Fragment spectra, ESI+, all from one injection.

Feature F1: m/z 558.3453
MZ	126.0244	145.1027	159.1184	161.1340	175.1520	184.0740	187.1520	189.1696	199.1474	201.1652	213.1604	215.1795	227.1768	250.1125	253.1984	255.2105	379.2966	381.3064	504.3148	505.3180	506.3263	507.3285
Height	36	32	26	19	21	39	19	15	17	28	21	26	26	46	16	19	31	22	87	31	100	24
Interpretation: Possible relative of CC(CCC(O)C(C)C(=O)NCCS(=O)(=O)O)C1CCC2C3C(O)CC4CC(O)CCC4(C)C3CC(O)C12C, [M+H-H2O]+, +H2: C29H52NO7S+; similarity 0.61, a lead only. Mass differences fit 3 H2O to 504.3148. tR 329 s.

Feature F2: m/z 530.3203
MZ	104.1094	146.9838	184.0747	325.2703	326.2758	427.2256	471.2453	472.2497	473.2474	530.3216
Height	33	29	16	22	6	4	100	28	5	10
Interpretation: Tentatively the lipid LPC 17:1 (C25H50NO7P, [M+Na]+). Confidence 0.57. tR 347 s.
Peaks: 146.9838 C4H4O4P+; 471.2453 C22H41NaO7P+ (C3H9N lost); 530.3216 precursor

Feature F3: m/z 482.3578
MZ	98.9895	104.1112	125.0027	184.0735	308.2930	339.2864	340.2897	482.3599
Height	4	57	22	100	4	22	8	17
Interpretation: Likely the lipid LPC O-16:0 (C24H52NO6P, [M+H]+). Confidence 0.74. tR 364 s.
Peaks: 184.0735 C5H15NO4P+; 339.2864 C21H39O3+; 482.3599 precursor

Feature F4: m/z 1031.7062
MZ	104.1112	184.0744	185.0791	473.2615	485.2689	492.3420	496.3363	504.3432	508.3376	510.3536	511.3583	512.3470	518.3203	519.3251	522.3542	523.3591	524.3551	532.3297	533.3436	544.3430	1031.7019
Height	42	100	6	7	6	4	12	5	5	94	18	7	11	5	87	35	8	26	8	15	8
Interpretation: Best ion formula, uncertain: C49H106N2NaO14P2+. Another ion of the same compound would help confirm this. tR 364 s.

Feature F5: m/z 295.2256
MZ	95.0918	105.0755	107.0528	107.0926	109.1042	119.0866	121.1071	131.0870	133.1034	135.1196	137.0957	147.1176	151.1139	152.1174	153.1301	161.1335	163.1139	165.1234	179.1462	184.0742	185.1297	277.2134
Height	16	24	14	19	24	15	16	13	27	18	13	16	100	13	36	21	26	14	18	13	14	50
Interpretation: Ion formula C18H31O3+; adduct and structure open. Some main peaks are unassigned, so the spectrum may be mixed. tR 373 s.

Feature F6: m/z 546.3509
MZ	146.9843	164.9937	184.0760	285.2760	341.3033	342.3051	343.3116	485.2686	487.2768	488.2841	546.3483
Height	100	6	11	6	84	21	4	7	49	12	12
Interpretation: Likely the lipid LPC 18:0 (C26H54NO7P, [M+Na]+). Confidence 0.77. tR 378 s.
Peaks: 146.9843 C4H4O4P+; 184.0760 C12H10NO+; 285.2760 C18H37O2+; 341.3033 C21H41O3+; 487.2768 C23H45NaO7P+ (C3H9N lost); 546.3483 precursor

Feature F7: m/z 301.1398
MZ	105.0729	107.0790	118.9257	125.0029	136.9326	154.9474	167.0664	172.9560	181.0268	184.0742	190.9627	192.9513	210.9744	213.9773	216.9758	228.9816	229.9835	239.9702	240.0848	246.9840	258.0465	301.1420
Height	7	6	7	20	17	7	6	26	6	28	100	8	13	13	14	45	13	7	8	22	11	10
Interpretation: Best ion formula, uncertain: C16H22NaO4+. This scan alone may not settle the call. Some main peaks are unassigned, so the spectrum may be mixed. tR 380 s.

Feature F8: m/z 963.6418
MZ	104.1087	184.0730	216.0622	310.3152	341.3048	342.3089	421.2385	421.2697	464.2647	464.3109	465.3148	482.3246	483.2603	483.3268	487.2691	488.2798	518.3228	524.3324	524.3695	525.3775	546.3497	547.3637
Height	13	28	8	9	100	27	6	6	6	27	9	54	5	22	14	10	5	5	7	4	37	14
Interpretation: Best ion formula, uncertain: C46H97N2O14P2+. Confidence 0.78. tR 382 s.
Peaks: 184.0730 C5H15NO4P+; 216.0622 C5H15NO6P+

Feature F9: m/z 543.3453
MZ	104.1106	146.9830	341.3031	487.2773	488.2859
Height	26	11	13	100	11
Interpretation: Best ion formula, uncertain: C27H53NaO7P+. Another ion of the same compound would help confirm this. Confidence 0.66. tR 386 s.
Peaks: 341.3031 C21H41O3+; 487.2773 C23H45NaO7P+ (C4H8 lost)

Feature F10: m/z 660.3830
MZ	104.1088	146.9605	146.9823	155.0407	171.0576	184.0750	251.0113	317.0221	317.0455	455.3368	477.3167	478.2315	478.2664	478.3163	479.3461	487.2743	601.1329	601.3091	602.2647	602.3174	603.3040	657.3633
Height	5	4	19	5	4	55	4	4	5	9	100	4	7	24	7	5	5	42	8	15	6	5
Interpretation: Best ion formula, uncertain: C31H60NNaO10P+. Confidence 0.54. tR 393 s.
Peaks: 146.9823 C2H5NaO4P+; 184.0750 C12H10NO+; 601.3091 C28H51NaO10P+ (C3H9N lost)

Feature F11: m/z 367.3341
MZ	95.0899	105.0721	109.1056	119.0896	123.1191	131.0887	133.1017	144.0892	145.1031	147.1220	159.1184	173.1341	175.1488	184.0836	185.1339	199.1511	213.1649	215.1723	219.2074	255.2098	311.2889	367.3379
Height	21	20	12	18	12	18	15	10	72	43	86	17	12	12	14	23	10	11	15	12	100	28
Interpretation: Best ion formula, uncertain: C27H43+. Some main peaks are unassigned, so the spectrum may be mixed. tR 394 s.

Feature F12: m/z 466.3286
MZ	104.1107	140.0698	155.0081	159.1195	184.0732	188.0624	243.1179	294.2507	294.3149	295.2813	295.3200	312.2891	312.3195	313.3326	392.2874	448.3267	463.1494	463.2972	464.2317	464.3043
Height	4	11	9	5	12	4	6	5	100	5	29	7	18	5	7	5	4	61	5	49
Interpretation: Ion formula C23H49NO6P+; adduct and structure open. This scan alone may not settle the call. tR 394 s.

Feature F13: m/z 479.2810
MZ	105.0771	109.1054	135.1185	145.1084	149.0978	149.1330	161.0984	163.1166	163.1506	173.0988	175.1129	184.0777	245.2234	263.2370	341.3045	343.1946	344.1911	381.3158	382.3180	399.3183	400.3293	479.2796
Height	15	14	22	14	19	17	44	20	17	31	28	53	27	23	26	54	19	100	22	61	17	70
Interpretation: Best ion formula, uncertain: C27H43O5S+. Another ion of the same compound would help confirm this. tR 395 s.

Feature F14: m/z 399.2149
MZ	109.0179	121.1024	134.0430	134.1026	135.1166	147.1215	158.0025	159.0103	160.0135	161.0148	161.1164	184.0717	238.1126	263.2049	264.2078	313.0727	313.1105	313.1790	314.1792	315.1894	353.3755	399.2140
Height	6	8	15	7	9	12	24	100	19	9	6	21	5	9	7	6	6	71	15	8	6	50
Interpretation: Best ion formula, uncertain: C19H36NaO5S+. This scan alone may not settle the call. Confidence 0.69. tR 397 s.
Peaks: 121.1024 C9H13+; 135.1166 C10H15+; 147.1215 C8H19S+; 159.0103 C6H7O3S+; 161.1164 C8H17O3+; 263.2049 C14H31O2S+; 313.1105 C13H22NaO5S+ (C6H14 lost); 399.2140 precursor

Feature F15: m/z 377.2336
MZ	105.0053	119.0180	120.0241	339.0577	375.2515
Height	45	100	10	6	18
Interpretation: Ion formula C19H37O5S+; adduct and structure open. This scan alone may not settle the call. Some main peaks are unassigned, so the spectrum may be mixed. tR 397 s.

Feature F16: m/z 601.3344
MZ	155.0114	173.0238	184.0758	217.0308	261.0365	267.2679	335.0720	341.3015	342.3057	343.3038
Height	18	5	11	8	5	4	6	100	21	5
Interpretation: Likely the lipid LPI 18:0 (C27H53O12P, [M+H]+). Confidence 0.76. tR 399 s.
Peaks: 267.2679 C18H35O+; 335.0720 C9H20O11P+; 341.3015 C21H41O3+

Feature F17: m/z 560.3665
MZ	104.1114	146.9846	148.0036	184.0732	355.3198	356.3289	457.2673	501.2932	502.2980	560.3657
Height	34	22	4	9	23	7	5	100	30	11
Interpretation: Tentatively the lipid LPC 19:0 (C27H56NO7P, [M+Na]+). Confidence 0.55. tR 401 s.
Peaks: 146.9846 C4H4O4P+; 355.3198 C22H43O3+; 457.2673 C22H43NaO6P+; 501.2932 C24H47NaO7P+ (C3H9N lost); 560.3657 precursor

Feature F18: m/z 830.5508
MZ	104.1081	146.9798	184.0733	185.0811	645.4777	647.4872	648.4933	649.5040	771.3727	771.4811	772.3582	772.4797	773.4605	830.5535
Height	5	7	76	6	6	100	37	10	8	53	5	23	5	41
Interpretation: Likely the lipid PC 34:1;O3 (C42H82NO11P, [M+Na]+). Confidence 0.79. tR 404 s.
Peaks: 104.1081 C5H14NO+; 185.0811 C9H13O4+; 771.4811 C39H73NaO11P+ (C3H9N lost); 772.4797 C38H72NNaO11P+ (C4H10 lost); 830.5535 precursor

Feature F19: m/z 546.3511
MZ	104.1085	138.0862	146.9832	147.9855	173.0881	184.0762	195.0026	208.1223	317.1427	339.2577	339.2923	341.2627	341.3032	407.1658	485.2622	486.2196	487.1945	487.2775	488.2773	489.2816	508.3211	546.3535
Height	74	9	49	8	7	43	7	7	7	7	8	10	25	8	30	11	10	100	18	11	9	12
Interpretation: Tentatively the lipid LPC 18:0 (C26H54NO7P, [M+Na]+). Confidence 0.70. tR 411 s.
Peaks: 146.9832 C4H4O4P+; 184.0762 C12H10NO+; 195.0026 C3H9NaO6P+; 341.3032 C21H41O3+; 487.2775 C23H45NaO7P+ (C3H9N lost); 488.2773 C22H44NNaO7P+ (C4H10 lost); 546.3535 precursor

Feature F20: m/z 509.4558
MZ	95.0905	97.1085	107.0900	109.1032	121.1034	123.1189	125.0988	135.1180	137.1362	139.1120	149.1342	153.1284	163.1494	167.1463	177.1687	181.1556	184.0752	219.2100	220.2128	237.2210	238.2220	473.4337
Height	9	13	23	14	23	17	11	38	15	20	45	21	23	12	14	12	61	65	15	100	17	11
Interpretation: Mass differences fit 2 H2O to 473.4337. By mass alone: 163.1494 C12H19+, 153.1284 C10H17O+, 135.1180 C10H15+. tR 422 s.

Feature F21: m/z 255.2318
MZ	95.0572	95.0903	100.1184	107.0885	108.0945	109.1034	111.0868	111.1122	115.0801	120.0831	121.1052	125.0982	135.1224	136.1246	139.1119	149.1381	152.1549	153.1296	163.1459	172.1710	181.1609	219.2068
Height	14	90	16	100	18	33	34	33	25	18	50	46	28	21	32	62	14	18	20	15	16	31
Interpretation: Best ion formula, uncertain: C16H31O2+. Some main peaks are unassigned, so the spectrum may be mixed. tR 423 s.

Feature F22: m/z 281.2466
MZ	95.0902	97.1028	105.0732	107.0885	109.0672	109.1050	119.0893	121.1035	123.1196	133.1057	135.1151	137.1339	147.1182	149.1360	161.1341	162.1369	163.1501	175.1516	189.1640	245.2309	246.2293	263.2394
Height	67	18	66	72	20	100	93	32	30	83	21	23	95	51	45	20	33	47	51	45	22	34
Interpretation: Ion formula C18H33O2+; adduct and structure open. This scan alone may not settle the call. Some main peaks are unassigned, so the spectrum may be mixed. tR 432 s.

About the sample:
Source given for the study: animalia
Mass spectrometer: maXis
Preparation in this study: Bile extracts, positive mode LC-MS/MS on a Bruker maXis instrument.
Method: positive mode LC-MS/MS, maXis
Material: bile
Data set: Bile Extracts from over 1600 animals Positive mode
